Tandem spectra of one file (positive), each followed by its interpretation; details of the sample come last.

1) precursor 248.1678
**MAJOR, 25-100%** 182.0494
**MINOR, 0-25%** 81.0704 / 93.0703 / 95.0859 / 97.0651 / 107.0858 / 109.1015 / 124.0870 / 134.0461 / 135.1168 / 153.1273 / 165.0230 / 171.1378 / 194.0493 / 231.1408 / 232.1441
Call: Best ion formula, uncertain: C12H26NO2S+. This ion alone may not settle the call. Much of the strong signal is not assigned to this ion. Elutes at 3.5 min.

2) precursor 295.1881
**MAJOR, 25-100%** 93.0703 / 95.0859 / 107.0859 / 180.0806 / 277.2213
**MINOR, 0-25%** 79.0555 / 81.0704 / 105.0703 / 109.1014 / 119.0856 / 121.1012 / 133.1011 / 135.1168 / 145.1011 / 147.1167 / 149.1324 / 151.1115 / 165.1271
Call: Best ion formula, uncertain: C17H27O4+. This ion alone may not settle the call. Elutes at 3.6 min.
Fragment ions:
- 81.0704 C6H9+
- 93.0703 C7H9+
- 95.0859 C7H11+
- 105.0703 C8H9+
- 107.0859 C8H11+
- 109.1014 C8H13+
- 119.0856 C9H11+
- 149.1324 C11H17+
- 151.1115 C10H15O+
- 165.1271 C11H17O+

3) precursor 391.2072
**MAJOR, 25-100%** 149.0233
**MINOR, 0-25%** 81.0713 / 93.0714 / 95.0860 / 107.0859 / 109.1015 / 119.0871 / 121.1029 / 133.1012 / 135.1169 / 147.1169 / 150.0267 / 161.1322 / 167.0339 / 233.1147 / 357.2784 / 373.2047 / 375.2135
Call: Best ion formula, uncertain: C20H32NaO6+. A better scan would help confirm this. Elutes at 3.5 min.
Fragment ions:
- 95.0860 C7H11+
- 107.0859 C8H11+
- 149.0233 C8H5O3+
- 167.0339 C8H7O4+
- 233.1147 C12H18NaO3+

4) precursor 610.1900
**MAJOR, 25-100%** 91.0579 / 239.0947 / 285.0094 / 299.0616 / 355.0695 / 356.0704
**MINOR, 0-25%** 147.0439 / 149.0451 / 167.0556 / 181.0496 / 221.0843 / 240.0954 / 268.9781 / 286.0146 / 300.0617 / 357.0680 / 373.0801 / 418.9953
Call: Reads as siloxane background ion. Elutes at 3.5 min.

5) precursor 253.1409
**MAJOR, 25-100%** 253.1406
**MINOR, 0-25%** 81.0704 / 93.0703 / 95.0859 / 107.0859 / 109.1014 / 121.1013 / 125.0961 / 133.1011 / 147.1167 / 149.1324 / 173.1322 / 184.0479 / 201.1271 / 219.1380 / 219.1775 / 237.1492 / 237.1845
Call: Best ion formula, uncertain: C12H22NaO4+. Elutes at 3.6 min.
Fragment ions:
- 81.0704 C6H9+
- 93.0703 C7H9+
- 95.0859 C7H11+
- 107.0859 C8H11+
- 109.1014 C8H13+
- 125.0961 C8H13O+
- 149.1324 C11H17+
- 253.1406 C12H22NaO4+ precursor

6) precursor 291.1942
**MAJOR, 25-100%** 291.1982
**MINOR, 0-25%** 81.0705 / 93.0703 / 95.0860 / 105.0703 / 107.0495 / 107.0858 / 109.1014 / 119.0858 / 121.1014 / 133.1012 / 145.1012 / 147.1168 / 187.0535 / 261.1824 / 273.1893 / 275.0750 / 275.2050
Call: Best ion formula, uncertain: C18H27O3+. A better scan would help confirm this. Elutes at 3.7 min.
Fragment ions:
- 81.0705 C6H9+
- 93.0703 C7H9+
- 95.0860 C7H11+
- 105.0703 C8H9+
- 107.0495 C7H7O+
- 107.0858 C8H11+
- 109.1014 C8H13+
- 119.0858 C9H11+
- 291.1982 C18H27O3+ precursor

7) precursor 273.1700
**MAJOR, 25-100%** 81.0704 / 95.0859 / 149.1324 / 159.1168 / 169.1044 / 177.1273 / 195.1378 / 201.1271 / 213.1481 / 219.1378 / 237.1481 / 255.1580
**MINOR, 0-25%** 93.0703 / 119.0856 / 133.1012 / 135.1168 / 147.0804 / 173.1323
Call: Ion C14H25O5+, likely [M+H]+ of C14H24O5; structure open. Elutes at 3.6 min.
Possible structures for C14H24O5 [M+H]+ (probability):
- 8-[5-(carboxymethyl)oxolan-2-yl]octanoic acid, O=C(O)CCCCCCCC1CCC(CC(=O)O)O1 0.34
- other 0.66
Fragment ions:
- 81.0704 C6H9+
- 93.0703 C7H9+
- 95.0859 C7H11+
- 119.0856 C9H11+
- 147.0804 C10H11O+
- 149.1324 C11H17+
- 173.1323 C13H17+
- 177.1273 C12H17O+ (C2H8O4 lost)
- 195.1378 C12H19O2+ (C2H6O3 lost)
- 201.1271 C14H17O+ (H8O4 lost)
- 213.1481 C12H21O3+ (C2H4O2 lost)
- 219.1378 C14H19O2+ (3 H2O lost)
- 237.1481 C14H21O3+ (2 H2O lost)
- 255.1580 C14H23O4+ (H2O lost)

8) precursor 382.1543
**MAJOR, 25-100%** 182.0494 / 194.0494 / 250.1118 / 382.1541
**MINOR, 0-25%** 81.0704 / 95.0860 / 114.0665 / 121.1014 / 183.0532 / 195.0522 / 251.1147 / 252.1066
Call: [M+H]+ of C16H23N5O4S, probably CSc1nc(NCC=C(C)C)c2ncn(C3OC(CO)C(O)C3O)c2n1. Likely class: Purine nucleosides. Elutes at 3.7 min.
Possible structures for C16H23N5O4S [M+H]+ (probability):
- CSc1nc(NCC=C(C)C)c2ncn(C3OC(CO)C(O)C3O)c2n1 0.75
- other 0.25

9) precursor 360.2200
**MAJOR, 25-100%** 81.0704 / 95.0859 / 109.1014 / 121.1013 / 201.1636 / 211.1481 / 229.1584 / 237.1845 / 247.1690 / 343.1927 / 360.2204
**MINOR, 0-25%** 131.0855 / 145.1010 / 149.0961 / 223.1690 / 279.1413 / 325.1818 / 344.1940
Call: Best ion formula, uncertain: C18H34NO4S+. Elutes at 3.7 min.
Fragment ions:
- 81.0704 C6H9+
- 95.0859 C7H11+
- 109.1014 C8H13+
- 131.0855 C10H11+
- 149.0961 C10H13O+
- 201.1636 C15H21+
- 211.1481 C16H19+
- 223.1690 C14H23O2+
- 229.1584 C16H21O+
- 237.1845 C15H25O2+
- 247.1690 C16H23O2+
- 279.1413 C16H23O2S+ (C2H11NO2 lost)
- 325.1818 C18H29O3S+ (H2O + NH3 lost)
- 343.1927 C18H31O4S+ (NH3 lost)
- 360.2204 C18H34NO4S+ precursor

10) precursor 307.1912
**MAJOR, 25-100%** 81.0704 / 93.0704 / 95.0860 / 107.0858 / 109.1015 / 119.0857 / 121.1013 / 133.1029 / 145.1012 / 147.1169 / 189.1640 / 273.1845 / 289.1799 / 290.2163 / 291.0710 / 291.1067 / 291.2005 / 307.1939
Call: By mass alone: 119.0857 C9H11+, 109.1015 C8H13+, 107.0858 C8H11+, 95.0860 C7H11+, 93.0704 C7H9+, 81.0704 C6H9+. Elutes at 3.5 min.

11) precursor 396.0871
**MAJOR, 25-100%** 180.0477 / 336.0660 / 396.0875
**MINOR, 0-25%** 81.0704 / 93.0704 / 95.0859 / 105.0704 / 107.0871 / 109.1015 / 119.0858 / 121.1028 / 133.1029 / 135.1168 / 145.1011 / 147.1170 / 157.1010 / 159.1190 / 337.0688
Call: Ion C19H19NNaO5S+, likely [M+Na]+ of C19H19NO5S; structure open. Likely class: Benzothiazepines. This ion alone may not settle the call. Elutes at 3.5 min.
Fragment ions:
- 81.0704 C6H9+
- 93.0704 C7H9+
- 95.0859 C7H11+
- 105.0704 C8H9+
- 109.1015 C8H13+
- 119.0858 C9H11+
- 157.1010 C12H13+
- 180.0477 C9H10NOS+
- 336.0660 C17H15NNaO3S+ (C2H4O2 lost)
- 396.0875 C19H19NNaO5S+ precursor

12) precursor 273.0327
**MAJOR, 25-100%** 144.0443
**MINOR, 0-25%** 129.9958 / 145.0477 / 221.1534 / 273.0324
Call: [M+H]+ of C13H8N2O3S, probably Indolokine A5, O=C(O)c1csc(C(=O)c2c[nH]c3ccccc23)n1. Likely class: Indoles and derivatives. Elutes at 3.7 min.
Possible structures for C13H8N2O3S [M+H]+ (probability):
- Indolokine A5, O=C(O)c1csc(C(=O)c2c[nH]c3ccccc23)n1 0.73
- 1H-indole-3-carbonyl 1,3-thiazole-4-carboxylate, O=C(OC(=O)c1c[nH]c2ccccc12)c1cscn1 0.03
- other 0.24
Fragment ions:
- 129.9958 C4H4NO2S+ (piece *c1nc(C(=O)O)cs1)
- 144.0443 C9H6NO+ (piece *C(=O)c1c[nH]c2ccccc12)
- 273.0324 C13H9N2O3S+ precursor

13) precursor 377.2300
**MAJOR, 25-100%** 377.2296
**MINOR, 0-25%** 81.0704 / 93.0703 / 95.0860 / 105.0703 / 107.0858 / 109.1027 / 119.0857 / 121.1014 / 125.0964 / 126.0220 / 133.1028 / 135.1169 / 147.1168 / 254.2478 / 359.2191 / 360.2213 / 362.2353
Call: Ion C20H34NaO5+, likely [M+Na]+ of C20H34O5; structure open. Elutes at 3.6 min.
Fragment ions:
- 81.0704 C6H9+
- 93.0703 C7H9+
- 95.0860 C7H11+
- 105.0703 C8H9+
- 107.0858 C8H11+
- 119.0857 C9H11+
- 125.0964 C8H13O+
- 359.2191 C20H32NaO4+ (H2O lost)
- 377.2296 C20H34NaO5+ precursor

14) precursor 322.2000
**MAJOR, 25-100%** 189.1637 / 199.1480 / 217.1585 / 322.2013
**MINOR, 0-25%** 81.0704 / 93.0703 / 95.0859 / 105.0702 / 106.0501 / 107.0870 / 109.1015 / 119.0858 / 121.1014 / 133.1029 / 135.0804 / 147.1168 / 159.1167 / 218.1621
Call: Ion C18H28NO4+, likely [M+H]+ of C18H27NO4; structure open. Elutes at 3.7 min.
Fragment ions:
- 81.0704 C6H9+
- 93.0703 C7H9+
- 95.0859 C7H11+
- 105.0702 C8H9+
- 106.0501 C3H8NO3+
- 109.1015 C8H13+
- 119.0858 C9H11+
- 135.0804 C9H11O+
- 189.1637 C14H21+
- 199.1480 C15H19+
- 217.1585 C15H21O+
- 322.2013 C18H28NO4+ precursor

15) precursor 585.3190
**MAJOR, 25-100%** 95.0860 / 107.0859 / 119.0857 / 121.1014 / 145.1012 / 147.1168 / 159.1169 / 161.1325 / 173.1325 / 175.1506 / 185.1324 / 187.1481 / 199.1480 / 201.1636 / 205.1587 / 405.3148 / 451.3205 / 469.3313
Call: By mass alone: 173.1325 C13H17+, 161.1325 C12H17+, 119.0857 C9H11+, 107.0859 C8H11+, 95.0860 C7H11+. Elutes at 3.7 min.

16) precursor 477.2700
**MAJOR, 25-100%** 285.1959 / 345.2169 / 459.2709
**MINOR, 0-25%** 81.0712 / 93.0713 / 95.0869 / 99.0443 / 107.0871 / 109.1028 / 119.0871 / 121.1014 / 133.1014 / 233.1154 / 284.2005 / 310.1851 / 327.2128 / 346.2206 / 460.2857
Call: No annotation. Elutes at 3.6 min.

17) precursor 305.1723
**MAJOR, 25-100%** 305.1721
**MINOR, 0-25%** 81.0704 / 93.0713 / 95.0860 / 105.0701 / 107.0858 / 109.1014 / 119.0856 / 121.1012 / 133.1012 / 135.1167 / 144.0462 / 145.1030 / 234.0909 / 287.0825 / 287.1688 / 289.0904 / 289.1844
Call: The ion is C16H26NaO4+. This ion alone may not settle the call. Elutes at 3.6 min.
Fragment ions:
- 81.0704 C6H9+
- 95.0860 C7H11+
- 105.0701 C8H9+
- 107.0858 C8H11+
- 109.1014 C8H13+
- 119.0856 C9H11+
- 305.1721 C16H26NaO4+ precursor

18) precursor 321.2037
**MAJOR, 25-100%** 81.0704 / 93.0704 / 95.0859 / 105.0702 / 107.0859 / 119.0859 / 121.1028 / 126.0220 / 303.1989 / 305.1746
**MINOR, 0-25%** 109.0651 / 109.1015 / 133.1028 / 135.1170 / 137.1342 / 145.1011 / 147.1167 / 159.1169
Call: By mass alone: 119.0859 C9H11+, 109.1015 C8H13+, 107.0859 C8H11+, 105.0702 C8H9+, 95.0859 C7H11+, 93.0704 C7H9+, 81.0704 C6H9+. Elutes at 3.6 min.

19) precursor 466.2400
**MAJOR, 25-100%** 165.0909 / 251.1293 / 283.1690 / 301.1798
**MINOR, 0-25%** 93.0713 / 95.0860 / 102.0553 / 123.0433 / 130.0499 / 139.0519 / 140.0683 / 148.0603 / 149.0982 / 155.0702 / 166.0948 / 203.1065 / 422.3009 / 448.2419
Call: By mass alone: 130.0499 C5H8NO3+, 102.0553 C4H8NO2+, 95.0860 C7H11+. Elutes at 3.7 min.

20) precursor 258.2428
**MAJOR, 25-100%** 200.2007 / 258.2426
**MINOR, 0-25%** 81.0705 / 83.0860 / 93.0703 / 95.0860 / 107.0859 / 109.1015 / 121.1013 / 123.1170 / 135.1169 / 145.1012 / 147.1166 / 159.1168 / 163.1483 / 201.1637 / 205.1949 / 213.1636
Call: Best ion formula, uncertain: C15H32NO2+. Elutes at 3.6 min.
Fragment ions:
- 81.0705 C6H9+
- 83.0860 C6H11+
- 93.0703 C7H9+
- 95.0860 C7H11+
- 107.0859 C8H11+
- 109.1015 C8H13+
- 123.1170 C9H15+
- 163.1483 C12H19+ (C3H13NO2 lost)
- 200.2007 C12H26NO+ (C3H6O lost)
- 205.1949 C15H25+ (2 H2O + NH3 lost)
- 258.2426 C15H32NO2+ precursor

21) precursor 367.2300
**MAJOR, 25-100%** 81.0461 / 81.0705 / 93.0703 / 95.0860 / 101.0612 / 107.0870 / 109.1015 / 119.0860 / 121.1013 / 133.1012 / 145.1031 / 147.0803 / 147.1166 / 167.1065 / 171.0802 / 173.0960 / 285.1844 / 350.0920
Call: By mass alone: 119.0860 C9H11+, 109.1015 C8H13+, 95.0860 C7H11+, 93.0703 C7H9+, 81.0705 C6H9+. Elutes at 3.6 min.

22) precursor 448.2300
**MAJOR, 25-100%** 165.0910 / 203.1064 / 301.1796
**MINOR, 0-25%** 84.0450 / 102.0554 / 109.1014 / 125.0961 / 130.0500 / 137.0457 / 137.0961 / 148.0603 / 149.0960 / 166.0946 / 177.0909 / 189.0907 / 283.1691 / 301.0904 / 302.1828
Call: By mass alone: 130.0500 C5H8NO3+, 109.1014 C8H13+, 102.0554 C4H8NO2+, 84.0450 C4H6NO+. Elutes at 3.6 min.

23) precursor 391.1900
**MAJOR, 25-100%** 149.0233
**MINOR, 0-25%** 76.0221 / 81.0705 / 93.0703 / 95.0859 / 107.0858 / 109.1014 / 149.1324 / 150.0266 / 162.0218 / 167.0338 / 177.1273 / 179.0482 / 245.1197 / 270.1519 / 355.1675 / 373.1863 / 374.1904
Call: By mass alone: 149.1324 C11H17+, 95.0859 C7H11+, 93.0703 C7H9+, 81.0705 C6H9+. Elutes at 3.6 min.

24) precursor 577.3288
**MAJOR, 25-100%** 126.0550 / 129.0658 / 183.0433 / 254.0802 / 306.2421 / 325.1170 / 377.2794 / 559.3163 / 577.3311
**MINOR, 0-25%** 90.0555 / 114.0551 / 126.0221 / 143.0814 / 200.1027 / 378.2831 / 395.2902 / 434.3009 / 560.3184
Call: By mass alone: 143.0814 C6H11N2O2+, 129.0658 C5H9N2O2+, 114.0551 C5H8NO2+, 90.0555 C3H8NO2+. Elutes at 3.7 min.

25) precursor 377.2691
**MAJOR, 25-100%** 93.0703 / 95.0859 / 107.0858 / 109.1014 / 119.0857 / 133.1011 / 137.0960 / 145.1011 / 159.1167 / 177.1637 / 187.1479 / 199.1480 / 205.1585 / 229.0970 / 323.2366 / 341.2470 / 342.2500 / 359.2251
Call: Ion C23H37O4+, likely [M+H]+ of C23H36O4; structure open. Elutes at 3.6 min.
Fragment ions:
- 93.0703 C7H9+
- 95.0859 C7H11+
- 107.0858 C8H11+
- 109.1014 C8H13+
- 119.0857 C9H11+
- 137.0960 C9H13O+
- 177.1637 C13H21+
- 187.1479 C14H19+
- 199.1480 C15H19+
- 205.1585 C14H21O+
- 323.2366 C23H31O+ (3 H2O lost)
- 341.2470 C23H33O2+ (2 H2O lost)

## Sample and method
Species named by the depositors: Homo sapiens
Acquired on: Q Exactive
Preparation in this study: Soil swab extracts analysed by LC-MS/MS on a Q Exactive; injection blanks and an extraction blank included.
Health: post rupture
Setting: pine forest
Material: soil beneath corpse left hip
Time: 10 days since placement
Treatment: corpse decomposition
Data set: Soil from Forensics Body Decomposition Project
Tags: Corpse, Swab, Decomposition
